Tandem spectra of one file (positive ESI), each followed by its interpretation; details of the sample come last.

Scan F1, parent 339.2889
93.0699 4 C7H9+
95.0856 17 C7H11+
97.0648 3 C6H9O+
97.1012 13 C7H13+
99.0805 1 C6H11O+
101.0598 1
107.0856 6 C8H11+
109.1011 12 C8H13+
111.0804 3 C7H11O+
111.1168 7 C8H15+
115.0754 1
121.1012 16 C9H13+
123.1167 5 C9H15+
125.0961 3 C8H13O+
125.1327 1 C9H17+
135.1168 16 C10H15+
137.1324 2 C10H17+
139.1118 3 C9H15O+
149.1324 8 C11H17+
151.1480 2 C11H19+
153.1272 2 C10H17O+
163.1479 4 C12H19+
165.1637 2 C12H21+
167.1430 1 C11H19O+
177.1637 2 C13H21+
181.1591 1
191.1793 1 C14H23+
195.1744 1
205.1947 1 C15H25+
219.1743 17
247.2420 5 C18H31+ loss of C3H8O3
265.2525 6 C18H33O+ loss of C3H6O2
282.1569 1
283.1696 1
321.2205 1
339.2891 100 C21H39O3+ precursor
What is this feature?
Composition C21H39O3+; not identified further. Retention time: 18.2 min.

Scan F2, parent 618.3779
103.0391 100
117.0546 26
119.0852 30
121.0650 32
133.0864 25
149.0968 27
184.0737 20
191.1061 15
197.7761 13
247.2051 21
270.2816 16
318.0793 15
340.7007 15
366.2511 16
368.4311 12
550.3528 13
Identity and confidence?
By mass alone: 149.0968 C10H13O+, 133.0864 C6H13O3+, 121.0650 C8H9O+, 119.0852 C9H11+, 117.0546 C5H9O3+, 103.0391 C4H7O3+. Often a marker: 133.0864 (polyethylene glycol unit); isomers are possible. Retention time: 18.3 min.

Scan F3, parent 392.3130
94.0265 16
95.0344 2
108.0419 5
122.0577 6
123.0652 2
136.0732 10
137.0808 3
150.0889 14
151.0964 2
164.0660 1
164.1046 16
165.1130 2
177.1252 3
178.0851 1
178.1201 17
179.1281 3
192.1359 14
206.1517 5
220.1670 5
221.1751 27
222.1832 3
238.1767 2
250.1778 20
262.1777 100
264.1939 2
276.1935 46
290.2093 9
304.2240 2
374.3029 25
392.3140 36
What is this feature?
Tentative formulas, best first: C22H43NNaO3+ (score 0.17, explains 100%). Precursor loses H2O to 374.3029. Retention time: 18.4 min.

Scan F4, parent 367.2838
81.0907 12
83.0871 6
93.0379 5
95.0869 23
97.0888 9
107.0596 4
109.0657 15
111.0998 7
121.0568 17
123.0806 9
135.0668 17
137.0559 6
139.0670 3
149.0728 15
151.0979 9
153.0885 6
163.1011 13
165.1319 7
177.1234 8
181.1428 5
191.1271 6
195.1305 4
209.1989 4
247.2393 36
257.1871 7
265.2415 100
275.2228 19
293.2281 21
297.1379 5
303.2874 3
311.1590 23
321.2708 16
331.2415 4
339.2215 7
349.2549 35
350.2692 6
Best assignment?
Best ion formula, uncertain: C22H39O4+. This scan alone may not settle the call. Much of the strong signal is not assigned to this ion. Retention time: 18.7 min.

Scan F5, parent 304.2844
118.0862 1 C5H12NO2+
122.0811 11 C4H12NO3+
256.2633 11 C16H34NO+ loss of CH4O2
286.2738 1 C17H36NO2+ loss of H2O
304.2844 100 C17H38NO3+ precursor
Identity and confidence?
Tentatively N,N-bis(2-hydroxyethyl)tridecan-1-amine oxide, CCCCCCCCCCCCC[N+]([O-])(CCO)CCO or a related isomer (C17H37NO3, [M+H]+). Likely class: Organonitrogen compounds. Retention time: 17.3 min.
Ranked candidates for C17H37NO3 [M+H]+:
  N,N-bis(2-hydroxyethyl)tridecan-1-amine oxide, CCCCCCCCCCCCC[N+]([O-])(CCO)CCO (39%)
  none of these (61%)

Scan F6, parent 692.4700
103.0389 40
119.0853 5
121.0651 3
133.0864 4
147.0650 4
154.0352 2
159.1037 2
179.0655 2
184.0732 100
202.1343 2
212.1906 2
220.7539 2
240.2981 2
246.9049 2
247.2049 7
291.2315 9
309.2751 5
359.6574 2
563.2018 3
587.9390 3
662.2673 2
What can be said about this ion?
Tentative formulas, best first: C39H66NO9+ (score 0.16, explains 67%); C37H67NNaO9+ (score 0.08, explains 72%). By mass alone: 103.0389 C4H7O3+. Retention time: 17.7 min.

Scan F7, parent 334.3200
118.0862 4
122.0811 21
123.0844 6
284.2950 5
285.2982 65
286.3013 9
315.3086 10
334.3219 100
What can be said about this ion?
By mass alone: 122.0811 C4H12NO3+, 118.0862 C5H12NO2+. Retention time: 17.4 min.

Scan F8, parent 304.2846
118.0862 1 C5H12NO2+
122.0812 11 C4H12NO3+
256.2634 11 C16H34NO+ loss of CH4O2
258.2299 1
286.2740 1 C17H36NO2+ loss of H2O
304.2845 100 C17H38NO3+ precursor
What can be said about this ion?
Tentatively N,N-bis(2-hydroxyethyl)tridecan-1-amine oxide, CCCCCCCCCCCCC[N+]([O-])(CCO)CCO or a related isomer (C17H37NO3, [M+H]+). Likely class: Organonitrogen compounds. Retention time: 18.4 min.
Ranked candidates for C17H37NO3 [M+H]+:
  N,N-bis(2-hydroxyethyl)tridecan-1-amine oxide, CCCCCCCCCCCCC[N+]([O-])(CCO)CCO (39%)
  none of these (61%)

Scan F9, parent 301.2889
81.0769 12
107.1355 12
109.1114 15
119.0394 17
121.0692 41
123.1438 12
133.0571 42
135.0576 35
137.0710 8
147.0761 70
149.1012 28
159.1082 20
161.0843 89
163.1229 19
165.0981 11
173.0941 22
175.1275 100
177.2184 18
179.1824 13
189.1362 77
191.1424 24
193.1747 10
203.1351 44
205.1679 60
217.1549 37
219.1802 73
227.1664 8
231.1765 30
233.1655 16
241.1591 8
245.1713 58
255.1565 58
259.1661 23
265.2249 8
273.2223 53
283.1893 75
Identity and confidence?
Composition C22H37+; not identified further. This scan alone may not settle the call. Much of the strong signal is not assigned to this ion. Retention time: 18.5 min.

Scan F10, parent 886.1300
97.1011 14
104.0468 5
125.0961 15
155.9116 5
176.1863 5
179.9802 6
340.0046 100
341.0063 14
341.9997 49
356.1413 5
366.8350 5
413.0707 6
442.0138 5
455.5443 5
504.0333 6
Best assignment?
By mass alone: 125.0961 C8H13O+, 97.1011 C7H13+. Retention time: 18.2 min.

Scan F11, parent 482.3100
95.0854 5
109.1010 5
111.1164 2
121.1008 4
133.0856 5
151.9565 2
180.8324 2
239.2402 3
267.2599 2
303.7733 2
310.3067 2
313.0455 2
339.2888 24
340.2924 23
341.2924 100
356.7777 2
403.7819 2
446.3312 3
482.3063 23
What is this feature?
Tentative formulas, best first: C26H44NO7+ (score 0.49, explains 56%). Precursor loses C2H8NO4P to 341.2924. By mass alone: 95.0854 C7H11+. Retention time: 18.2 min.

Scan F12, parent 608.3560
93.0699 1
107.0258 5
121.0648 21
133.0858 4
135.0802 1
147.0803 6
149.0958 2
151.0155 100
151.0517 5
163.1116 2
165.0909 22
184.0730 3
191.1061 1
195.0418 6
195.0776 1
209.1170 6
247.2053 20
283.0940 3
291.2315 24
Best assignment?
Tentative formulas, best first: C29H55NO10P+ (score 0.43, explains 100%). By mass alone: 121.0648 C8H9O+. Retention time: 17.4 min.

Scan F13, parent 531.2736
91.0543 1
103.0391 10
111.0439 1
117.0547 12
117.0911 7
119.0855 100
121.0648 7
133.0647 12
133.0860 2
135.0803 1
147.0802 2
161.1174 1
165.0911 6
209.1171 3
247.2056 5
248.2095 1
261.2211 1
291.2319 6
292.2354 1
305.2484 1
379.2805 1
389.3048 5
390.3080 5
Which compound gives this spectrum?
Tentative formulas, best first: C33H39O6+ (score 0.66, explains 88%); C25H43N2O8S+ (score 0.18, explains 95%). Assuming C33H39O6+: fragment formulas: 291.2319 C19H31O2+, 247.2056 C17H27O+, 165.0911 C10H13O2+, 133.0647 C9H9O+, 121.0648 C8H9O+, 119.0855 C9H11+, 117.0911 C6H13O2+, 117.0547 C5H9O3+, 103.0391 C4H7O3+. Retention time: 18.1 min.

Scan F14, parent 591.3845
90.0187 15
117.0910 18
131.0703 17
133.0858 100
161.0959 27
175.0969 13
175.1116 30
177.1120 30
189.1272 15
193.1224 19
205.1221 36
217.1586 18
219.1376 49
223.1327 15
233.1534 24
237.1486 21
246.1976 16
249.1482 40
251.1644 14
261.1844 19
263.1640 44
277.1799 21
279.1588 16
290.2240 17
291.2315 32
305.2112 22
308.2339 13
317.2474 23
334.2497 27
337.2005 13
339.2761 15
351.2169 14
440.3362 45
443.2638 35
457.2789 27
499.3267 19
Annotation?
Tentative formulas, best first: C29H55N2O10+ (score 0.51, explains 100%). If right, neutral C29H51NO10, [M+NH4]+. Assuming C29H55N2O10+: peaks explained: 499.3267 C27H47O8+, 457.2789 C24H41O8+, 443.2638 C23H39O8+, 440.3362 C25H46NO5+, 317.2474 C21H33O2+, 305.2112 C19H29O3+, 291.2315 C19H31O2+, 279.1588 C16H23O4+, 277.1799 C17H25O3+, 263.1640 C16H23O3+, 261.1844 C17H25O2+, 251.1644 C15H23O3+, 249.1482 C15H21O3+, 237.1486 C14H21O3+, 233.1534 C15H21O2+, 223.1327 C13H19O3+, 219.1376 C14H19O2+, 217.1586 C15H21O+, 205.1221 C13H17O2+, 193.1224 C12H17O2+, 189.1272 C13H17O+, 177.1120 C8H17O4+, 175.1116 C12H15O+, 175.0969 C8H15O4+, 161.0959 C11H13O+, 133.0858 C6H13O3+, 131.0703 C6H11O3+, 117.0910 C6H13O2+, 90.0187 C2H4NO3+. Retention time: 17.5 min.

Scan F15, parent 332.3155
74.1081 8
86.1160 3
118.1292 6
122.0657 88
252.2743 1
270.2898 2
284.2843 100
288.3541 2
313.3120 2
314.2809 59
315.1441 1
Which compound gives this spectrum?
Best ion formula, uncertain: C19H42NO3+. This scan alone may not settle the call. Much of the strong signal is not assigned to this ion. Retention time: 17.3 min.

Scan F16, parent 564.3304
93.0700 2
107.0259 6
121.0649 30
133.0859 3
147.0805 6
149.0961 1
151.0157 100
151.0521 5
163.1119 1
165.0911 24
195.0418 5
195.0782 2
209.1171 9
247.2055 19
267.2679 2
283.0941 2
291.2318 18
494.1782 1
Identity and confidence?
Tentative formulas, best first: C27H51NO9P+ (score 0.29, explains 98%). By mass alone: 121.0649 C8H9O+. Retention time: 17.8 min.

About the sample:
Sample origin: Homo sapiens
Mass spectrometer: LTQ Orbitrap Velos
Preparation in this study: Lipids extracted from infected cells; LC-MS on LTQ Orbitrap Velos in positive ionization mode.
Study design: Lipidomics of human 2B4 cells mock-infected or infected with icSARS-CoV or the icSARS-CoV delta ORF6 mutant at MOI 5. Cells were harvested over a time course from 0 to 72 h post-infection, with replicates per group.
Time: 48 h post-infection
Material: cells
Dose: MOI 5
Strain: 2B4
Method: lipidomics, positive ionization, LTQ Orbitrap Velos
Treatment: icSARS-CoV delta ORF6 mutant infection
Dataset: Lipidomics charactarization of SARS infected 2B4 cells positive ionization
